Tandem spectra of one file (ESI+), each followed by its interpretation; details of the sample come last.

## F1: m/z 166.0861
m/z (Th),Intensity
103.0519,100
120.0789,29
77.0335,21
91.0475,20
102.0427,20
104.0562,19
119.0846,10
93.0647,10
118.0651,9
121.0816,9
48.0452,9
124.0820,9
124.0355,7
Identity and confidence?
Tentative composition C9H12NO2+. The call may need more than this one scan. Much of the strong signal is not assigned to this ion. Retention time: 1.0 min.

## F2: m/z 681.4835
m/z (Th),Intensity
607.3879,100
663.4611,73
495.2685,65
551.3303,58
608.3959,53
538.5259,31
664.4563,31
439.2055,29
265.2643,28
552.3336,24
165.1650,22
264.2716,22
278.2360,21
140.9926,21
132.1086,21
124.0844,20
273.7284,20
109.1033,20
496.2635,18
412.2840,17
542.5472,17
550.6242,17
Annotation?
Tentative composition C42H67NO4P+. The selected precursor is its M+1 isotope peak. Retention time: 11.3 min.

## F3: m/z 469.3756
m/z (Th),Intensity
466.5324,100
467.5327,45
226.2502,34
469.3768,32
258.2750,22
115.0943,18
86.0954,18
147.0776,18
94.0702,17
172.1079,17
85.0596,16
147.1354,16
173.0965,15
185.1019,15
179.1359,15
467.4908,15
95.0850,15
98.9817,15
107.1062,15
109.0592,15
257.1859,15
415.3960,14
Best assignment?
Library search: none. Formula: undetermined. Fragments with one fitting formula: 95.0850 C7H11+, 86.0954 C5H12N+. Possible markers: 86.0954 (leucine or isoleucine immonium). Retention time: 12.2 min.

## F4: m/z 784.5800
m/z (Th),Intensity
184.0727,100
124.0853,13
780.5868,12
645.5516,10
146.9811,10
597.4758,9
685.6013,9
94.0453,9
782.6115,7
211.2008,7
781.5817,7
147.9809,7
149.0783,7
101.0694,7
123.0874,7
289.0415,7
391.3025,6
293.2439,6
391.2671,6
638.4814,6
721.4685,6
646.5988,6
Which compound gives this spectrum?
Tentative composition C44H83NO8P+. Retention time: 12.9 min.
Fragment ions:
  184.0727: C5H15NO4P+

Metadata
Study organism: Pseudomonas aeruginosa group
Instrument: maXis
Sample: material: sputum culture in artificial CF medium; setting: pH 5.5; health: cystic fibrosis
Title: WinCF pH Experiments
Repository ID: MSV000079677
